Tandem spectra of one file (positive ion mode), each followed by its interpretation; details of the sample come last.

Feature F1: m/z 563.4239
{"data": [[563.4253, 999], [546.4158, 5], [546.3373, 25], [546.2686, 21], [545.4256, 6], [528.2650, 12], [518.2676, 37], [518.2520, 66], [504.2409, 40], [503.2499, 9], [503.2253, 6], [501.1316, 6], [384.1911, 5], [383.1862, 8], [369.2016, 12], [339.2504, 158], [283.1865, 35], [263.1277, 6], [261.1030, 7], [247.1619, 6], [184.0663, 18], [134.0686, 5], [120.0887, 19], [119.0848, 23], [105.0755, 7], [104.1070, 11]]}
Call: Ion formula probably C32H60NaO6+. This ion alone may not settle the call. Retention time: 2.0 min.

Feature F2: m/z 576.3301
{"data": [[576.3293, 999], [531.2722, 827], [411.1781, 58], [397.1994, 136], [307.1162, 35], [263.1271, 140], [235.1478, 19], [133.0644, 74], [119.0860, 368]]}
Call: Low-mass fragments fit 119.0860 C9H11+. Ranked ion formulas (unconfirmed): C35H46NO6+, score 0.18. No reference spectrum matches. Retention time: 2.1 min.

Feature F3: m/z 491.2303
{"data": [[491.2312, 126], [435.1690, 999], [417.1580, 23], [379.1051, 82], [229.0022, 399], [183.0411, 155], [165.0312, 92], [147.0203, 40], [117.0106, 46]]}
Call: Ion formula probably C23H41O7P2+. Class: Benzene and substituted derivatives. Retention time: 2.0 min.
Fragment ions: 147.0203 C5H8O3P+ | 165.0312 C5H10O4P+ | 229.0022 C5H11O6P2+ | 379.1051 C15H25O7P2+ loss of C8H16 | 435.1690 C19H33O7P2+ loss of C4H8 | 491.2312 precursor

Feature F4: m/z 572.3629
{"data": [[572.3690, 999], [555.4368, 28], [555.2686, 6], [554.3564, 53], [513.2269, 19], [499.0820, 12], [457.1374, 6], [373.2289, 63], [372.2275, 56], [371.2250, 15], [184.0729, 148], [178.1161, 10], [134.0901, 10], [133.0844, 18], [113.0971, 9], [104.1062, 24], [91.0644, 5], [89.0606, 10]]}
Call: Losses from the precursor: H2O to 554.3564. Low-mass fragments fit 113.0971 C7H13O+, 104.1062 C5H14NO+, 89.0606 C4H9O2+. No confident formula. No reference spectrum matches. Retention time: 1.9 min.

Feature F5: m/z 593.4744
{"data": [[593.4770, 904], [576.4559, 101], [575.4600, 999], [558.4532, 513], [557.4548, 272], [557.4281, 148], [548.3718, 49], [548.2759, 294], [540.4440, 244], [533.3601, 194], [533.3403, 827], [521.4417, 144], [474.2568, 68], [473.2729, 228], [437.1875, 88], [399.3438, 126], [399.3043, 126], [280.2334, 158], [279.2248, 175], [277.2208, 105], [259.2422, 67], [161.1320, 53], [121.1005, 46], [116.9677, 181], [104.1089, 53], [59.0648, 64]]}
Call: Ion formula probably C36H65O6+. Retention time: 2.0 min.

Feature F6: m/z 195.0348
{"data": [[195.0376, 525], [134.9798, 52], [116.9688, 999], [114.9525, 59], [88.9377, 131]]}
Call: Likely inorganic or metal-containing ion. Retention time: 2.0 min.

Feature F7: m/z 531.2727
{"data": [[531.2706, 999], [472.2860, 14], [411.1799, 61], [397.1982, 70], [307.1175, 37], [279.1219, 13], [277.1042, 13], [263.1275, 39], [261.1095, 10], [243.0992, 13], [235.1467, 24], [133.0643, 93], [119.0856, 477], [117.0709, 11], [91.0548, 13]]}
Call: Ion formula probably C33H39O6+. This ion alone may not settle the call. Retention time: 2.1 min.
Fragment ions: 119.0856 C9H11+ | 133.0643 C9H9O+ | 235.1467 C18H19+ | 263.1275 C15H19O4+ | 307.1175 C16H19O6+ | 411.1799 C24H27O6+ loss of C9H12 | 531.2706 precursor

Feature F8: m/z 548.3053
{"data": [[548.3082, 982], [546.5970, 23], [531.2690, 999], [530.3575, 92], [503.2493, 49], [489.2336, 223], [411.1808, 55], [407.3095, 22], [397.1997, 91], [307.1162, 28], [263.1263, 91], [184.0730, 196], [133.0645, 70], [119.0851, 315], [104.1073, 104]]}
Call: Losses from the precursor: C3H9N to 489.2336. Low-mass fragments fit 119.0851 C9H11+, 104.1073 C5H14NO+. No confident formula. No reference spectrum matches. Retention time: 2.1 min.

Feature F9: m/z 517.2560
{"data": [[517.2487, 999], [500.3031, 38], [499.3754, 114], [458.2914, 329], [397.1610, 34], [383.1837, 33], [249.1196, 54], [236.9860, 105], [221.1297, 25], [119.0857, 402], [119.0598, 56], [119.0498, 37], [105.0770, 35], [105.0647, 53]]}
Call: Low-mass fragments fit 119.0857 C9H11+, 105.0647 C3H9N2O2+. No confident formula. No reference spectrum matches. Retention time: 2.0 min.

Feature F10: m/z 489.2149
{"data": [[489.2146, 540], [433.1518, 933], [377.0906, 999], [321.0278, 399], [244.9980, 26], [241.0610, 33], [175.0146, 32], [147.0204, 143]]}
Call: Ion formula probably C23H39O7P2+. This ion alone may not settle the call. Retention time: 2.2 min.
Fragment ions: 147.0204 C5H8O3P+ | 321.0278 C11H15O7P2+ loss of C12H24 | 377.0906 C15H23O7P2+ loss of C8H16 | 433.1518 C19H31O7P2+ loss of C4H8 | 489.2146 precursor

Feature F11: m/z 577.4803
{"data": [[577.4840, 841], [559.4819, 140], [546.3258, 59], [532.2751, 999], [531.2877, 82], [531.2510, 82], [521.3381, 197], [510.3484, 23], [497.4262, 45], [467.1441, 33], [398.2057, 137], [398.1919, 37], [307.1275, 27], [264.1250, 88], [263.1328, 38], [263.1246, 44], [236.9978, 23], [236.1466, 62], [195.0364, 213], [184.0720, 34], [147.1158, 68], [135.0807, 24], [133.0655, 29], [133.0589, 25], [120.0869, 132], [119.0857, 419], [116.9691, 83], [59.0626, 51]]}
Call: Ion formula probably C36H65O5+. Retention time: 2.0 min.

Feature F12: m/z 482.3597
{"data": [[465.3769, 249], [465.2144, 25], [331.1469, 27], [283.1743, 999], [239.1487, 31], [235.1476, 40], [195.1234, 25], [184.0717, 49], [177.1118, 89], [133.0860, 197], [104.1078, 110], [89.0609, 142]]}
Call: Ion formula probably C24H53NO6P+. Retention time: 2.0 min.

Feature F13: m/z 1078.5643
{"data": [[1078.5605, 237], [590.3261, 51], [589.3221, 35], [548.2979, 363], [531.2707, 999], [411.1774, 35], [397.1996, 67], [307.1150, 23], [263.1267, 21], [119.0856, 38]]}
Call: Ion formula probably C66H80NO12+. This ion alone may not settle the call. Much of the strong signal is not assigned to this ion. Retention time: 2.2 min.

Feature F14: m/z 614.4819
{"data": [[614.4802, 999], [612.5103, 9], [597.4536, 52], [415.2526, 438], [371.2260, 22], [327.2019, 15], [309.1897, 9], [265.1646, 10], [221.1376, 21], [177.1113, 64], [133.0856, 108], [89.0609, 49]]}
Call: Likely formula C31H64O10 ([M+NH4]+, ion C31H68NO10+). Retention time: 1.9 min.
Fragment ions: 89.0609 C4H9O2+ | 133.0856 C6H13O3+ | 177.1113 C8H17O4+ | 221.1376 C10H21O5+ | 371.2260 C16H35O9+ | 415.2526 C18H39O10+ loss of C13H29N | 597.4536 C31H65O10+ loss of NH3 | 614.4802 precursor
Candidates for C31H64O10 [M+NH4]+, with the chance of each: CCCCCCCCCCCCCOCCOCCOCCOCCOCCOCCOCCOCCOCCO: 0.05 | CCCCCCCC(CCCCC)OCCOCCOCCOCCOCCOCCOCCOCCOCCO: 0.05 | CCCCCCCCCCCC(C)OCCOCCOCCOCCOCCOCCOCCOCCOCCO (in silico): 0.03 | none of these: 0.87

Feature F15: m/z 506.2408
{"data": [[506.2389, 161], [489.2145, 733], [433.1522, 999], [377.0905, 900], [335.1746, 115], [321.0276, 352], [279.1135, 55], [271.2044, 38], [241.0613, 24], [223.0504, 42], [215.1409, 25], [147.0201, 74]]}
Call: Likely formula C23H38O7P2 ([M+NH4]+, ion C23H42NO7P2+). Retention time: 2.1 min.
Fragment ions: 147.0201 C5H8O3P+ | 321.0276 C11H15O7P2+ loss of C12H27N | 335.1746 C12H33O6P2+ loss of C11H9NO | 377.0905 C15H23O7P2+ loss of C8H19N | 433.1522 C19H31O7P2+ loss of C4H11N | 489.2145 C23H39O7P2+ loss of NH3 | 506.2389 precursor
Candidates for C23H38O7P2 [M+NH4]+, with the chance of each: CC(C)(C)c1cc(C(C)(C)C)c(OP2OCC3(CO2)COP(=O)(O)OC3)c(C(C)(C)C)c1 (in silico): 0.18 | none of these: 0.82

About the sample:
Run type: pooled QC
Method: positive mode
Project: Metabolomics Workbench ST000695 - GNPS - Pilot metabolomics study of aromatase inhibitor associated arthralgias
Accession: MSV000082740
